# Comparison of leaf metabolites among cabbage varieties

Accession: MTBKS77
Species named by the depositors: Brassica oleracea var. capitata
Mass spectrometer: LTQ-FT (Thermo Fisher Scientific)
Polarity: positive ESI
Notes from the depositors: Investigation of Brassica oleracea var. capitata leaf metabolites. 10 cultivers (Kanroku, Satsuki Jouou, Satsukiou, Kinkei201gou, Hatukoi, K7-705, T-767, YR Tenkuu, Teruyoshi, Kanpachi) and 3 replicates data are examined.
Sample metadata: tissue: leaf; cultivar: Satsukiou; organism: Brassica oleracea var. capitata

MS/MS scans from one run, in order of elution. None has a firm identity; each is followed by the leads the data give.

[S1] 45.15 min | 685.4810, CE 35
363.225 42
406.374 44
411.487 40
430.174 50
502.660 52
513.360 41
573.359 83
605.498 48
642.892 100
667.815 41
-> Ion formula probably C38H70O8P+. A better scan would help confirm this. Some main peaks are unassigned, so the spectrum may be mixed.

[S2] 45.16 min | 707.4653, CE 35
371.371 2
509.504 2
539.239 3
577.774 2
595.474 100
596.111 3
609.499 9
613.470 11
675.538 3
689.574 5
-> Ion formula probably C38H69NaO8P+. This ion alone may not settle the call.

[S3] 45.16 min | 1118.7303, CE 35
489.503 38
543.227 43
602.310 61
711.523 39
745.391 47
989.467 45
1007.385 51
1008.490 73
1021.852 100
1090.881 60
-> Ion formula probably C60H96N9O11+. This ion alone may not settle the call. Some main peaks are unassigned, so the spectrum may be mixed.

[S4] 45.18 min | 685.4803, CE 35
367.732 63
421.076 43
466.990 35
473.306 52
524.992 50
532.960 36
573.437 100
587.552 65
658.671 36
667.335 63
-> Ion formula probably C38H70O8P+. A better scan would help confirm this. Some main peaks are unassigned, so the spectrum may be mixed.

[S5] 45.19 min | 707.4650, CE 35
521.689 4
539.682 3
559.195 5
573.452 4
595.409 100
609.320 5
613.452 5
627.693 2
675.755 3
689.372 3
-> A weak lead: PA 35:3, C38H69O8P, [M+Na]+. This ion alone may not settle the call.

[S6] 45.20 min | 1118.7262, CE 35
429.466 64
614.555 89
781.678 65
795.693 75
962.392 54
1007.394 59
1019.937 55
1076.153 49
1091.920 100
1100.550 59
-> Ion formula probably C60H96N9O11+. This ion alone may not settle the call. Some main peaks are unassigned, so the spectrum may be mixed.

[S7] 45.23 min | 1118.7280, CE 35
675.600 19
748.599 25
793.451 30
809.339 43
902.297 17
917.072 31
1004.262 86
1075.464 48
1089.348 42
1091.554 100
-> Ion formula probably C60H96N9O11+. This ion alone may not settle the call. Some main peaks are unassigned, so the spectrum may be mixed.

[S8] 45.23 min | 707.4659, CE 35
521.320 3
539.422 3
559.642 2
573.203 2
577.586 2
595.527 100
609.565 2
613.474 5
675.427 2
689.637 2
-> Ion formula probably C38H69NaO8P+. This ion alone may not settle the call. Some main peaks are unassigned, so the spectrum may be mixed.

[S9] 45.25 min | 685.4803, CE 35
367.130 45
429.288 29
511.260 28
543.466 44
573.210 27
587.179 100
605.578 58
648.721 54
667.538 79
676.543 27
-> Ion formula probably C38H70O8P+. A better scan would help confirm this. Some main peaks are unassigned, so the spectrum may be mixed.

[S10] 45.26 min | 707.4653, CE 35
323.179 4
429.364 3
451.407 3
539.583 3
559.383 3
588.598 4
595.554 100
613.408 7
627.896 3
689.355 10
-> Ion formula probably C38H69NaO8P+. This ion alone may not settle the call. Some main peaks are unassigned, so the spectrum may be mixed.

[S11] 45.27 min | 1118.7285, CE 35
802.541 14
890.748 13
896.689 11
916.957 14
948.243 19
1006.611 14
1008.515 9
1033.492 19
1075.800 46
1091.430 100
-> Ion formula probably C60H96N9O11+. This ion alone may not settle the call. Some main peaks are unassigned, so the spectrum may be mixed.

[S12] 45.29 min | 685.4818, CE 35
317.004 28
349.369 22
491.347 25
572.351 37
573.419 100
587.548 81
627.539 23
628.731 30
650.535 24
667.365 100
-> Ion formula probably C38H70O8P+. A better scan would help confirm this. Some main peaks are unassigned, so the spectrum may be mixed.

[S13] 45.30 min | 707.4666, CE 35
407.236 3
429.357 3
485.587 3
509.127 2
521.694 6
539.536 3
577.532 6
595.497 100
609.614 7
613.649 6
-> Ion formula probably C38H69NaO8P+. This ion alone may not settle the call.

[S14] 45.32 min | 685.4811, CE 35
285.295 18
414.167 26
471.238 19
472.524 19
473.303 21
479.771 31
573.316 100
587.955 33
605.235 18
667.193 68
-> Ion formula probably C38H70O8P+. A better scan would help confirm this. Some main peaks are unassigned, so the spectrum may be mixed.

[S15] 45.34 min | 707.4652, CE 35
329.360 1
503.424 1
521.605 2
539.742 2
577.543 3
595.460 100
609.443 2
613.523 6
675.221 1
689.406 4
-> A weak lead: PA 35:3, C38H69O8P, [M+Na]+. This ion alone may not settle the call.

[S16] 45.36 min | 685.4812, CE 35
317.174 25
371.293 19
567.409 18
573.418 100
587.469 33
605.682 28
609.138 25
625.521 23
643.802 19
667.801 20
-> Ion formula probably C38H70O8P+. A better scan would help confirm this.

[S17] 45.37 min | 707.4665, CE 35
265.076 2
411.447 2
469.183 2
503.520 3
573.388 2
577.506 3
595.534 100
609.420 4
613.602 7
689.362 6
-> Ion formula probably C38H69NaO8P+. This ion alone may not settle the call. Some main peaks are unassigned, so the spectrum may be mixed.

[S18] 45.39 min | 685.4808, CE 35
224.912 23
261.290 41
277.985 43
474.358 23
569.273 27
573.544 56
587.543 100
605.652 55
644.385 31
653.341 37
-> Ion formula probably C38H70O8P+. A better scan would help confirm this. Some main peaks are unassigned, so the spectrum may be mixed.

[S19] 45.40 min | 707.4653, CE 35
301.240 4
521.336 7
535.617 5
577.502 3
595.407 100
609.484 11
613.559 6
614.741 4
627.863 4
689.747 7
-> A weak lead: PA 35:3, C38H69O8P, [M+Na]+. This ion alone may not settle the call.

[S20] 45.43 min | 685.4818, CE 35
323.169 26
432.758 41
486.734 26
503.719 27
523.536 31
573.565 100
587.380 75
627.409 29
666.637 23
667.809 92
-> Ion formula probably C38H70O8P+. A better scan would help confirm this. Some main peaks are unassigned, so the spectrum may be mixed.

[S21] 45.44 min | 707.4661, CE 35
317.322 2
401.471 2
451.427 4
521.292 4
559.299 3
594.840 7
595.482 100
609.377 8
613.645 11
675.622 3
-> Ion formula probably C38H69NaO8P+. This ion alone may not settle the call.

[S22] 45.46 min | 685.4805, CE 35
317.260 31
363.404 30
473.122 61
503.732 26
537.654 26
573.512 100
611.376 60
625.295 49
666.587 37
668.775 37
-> Ion formula probably C38H70O8P+. A better scan would help confirm this. Some main peaks are unassigned, so the spectrum may be mixed.

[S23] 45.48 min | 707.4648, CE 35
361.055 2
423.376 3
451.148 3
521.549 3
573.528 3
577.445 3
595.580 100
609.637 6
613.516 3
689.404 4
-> Ion formula probably C38H69NaO8P+. This ion alone may not settle the call. Some main peaks are unassigned, so the spectrum may be mixed.

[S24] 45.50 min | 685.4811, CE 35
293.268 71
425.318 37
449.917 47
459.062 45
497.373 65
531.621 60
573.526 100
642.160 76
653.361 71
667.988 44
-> Ion formula probably C38H70O8P+. A better scan would help confirm this. Some main peaks are unassigned, so the spectrum may be mixed.

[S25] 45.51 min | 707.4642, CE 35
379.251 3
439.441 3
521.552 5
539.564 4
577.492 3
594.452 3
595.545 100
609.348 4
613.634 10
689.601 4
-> Ion formula probably C38H69NaO8P+. This ion alone may not settle the call. Some main peaks are unassigned, so the spectrum may be mixed.

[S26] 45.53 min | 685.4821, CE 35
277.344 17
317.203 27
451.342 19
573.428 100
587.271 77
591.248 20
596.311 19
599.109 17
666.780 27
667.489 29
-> Ion formula probably C38H70O8P+. A better scan would help confirm this. Some main peaks are unassigned, so the spectrum may be mixed.

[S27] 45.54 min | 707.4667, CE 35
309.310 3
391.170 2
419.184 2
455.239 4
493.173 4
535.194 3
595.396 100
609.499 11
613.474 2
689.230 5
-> Ion formula probably C38H69NaO8P+. This ion alone may not settle the call.

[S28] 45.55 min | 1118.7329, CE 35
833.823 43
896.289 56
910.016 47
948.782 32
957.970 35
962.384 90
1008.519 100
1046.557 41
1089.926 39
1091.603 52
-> Ion formula probably C60H96N9O11+. This ion alone may not settle the call. Some main peaks are unassigned, so the spectrum may be mixed.

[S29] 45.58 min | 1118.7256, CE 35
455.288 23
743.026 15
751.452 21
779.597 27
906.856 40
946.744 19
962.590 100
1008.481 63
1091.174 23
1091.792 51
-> Ion formula probably C60H96N9O11+. This ion alone may not settle the call.

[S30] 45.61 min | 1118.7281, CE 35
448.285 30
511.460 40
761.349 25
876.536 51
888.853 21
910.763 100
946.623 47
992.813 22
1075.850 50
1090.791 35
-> Ion formula probably C60H96N9O11+. This ion alone may not settle the call.

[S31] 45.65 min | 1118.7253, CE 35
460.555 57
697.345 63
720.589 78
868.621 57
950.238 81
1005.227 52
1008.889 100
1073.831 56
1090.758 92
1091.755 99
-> Ion formula probably C60H96N9O11+. This ion alone may not settle the call. Some main peaks are unassigned, so the spectrum may be mixed.

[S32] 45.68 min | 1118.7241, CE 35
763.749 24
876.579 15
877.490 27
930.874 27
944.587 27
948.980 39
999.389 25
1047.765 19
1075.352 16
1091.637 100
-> Ion formula probably C60H96N9O11+. This ion alone may not settle the call. Some main peaks are unassigned, so the spectrum may be mixed.

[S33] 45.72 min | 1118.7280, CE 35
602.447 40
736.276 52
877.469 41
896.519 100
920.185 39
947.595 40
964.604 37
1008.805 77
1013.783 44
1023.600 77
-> Ion formula probably C60H96N9O11+. This ion alone may not settle the call. Some main peaks are unassigned, so the spectrum may be mixed.

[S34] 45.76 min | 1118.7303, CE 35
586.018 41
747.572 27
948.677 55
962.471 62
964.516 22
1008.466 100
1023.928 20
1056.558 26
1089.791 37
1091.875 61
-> Ion formula probably C60H96N9O11+. This ion alone may not settle the call. Some main peaks are unassigned, so the spectrum may be mixed.
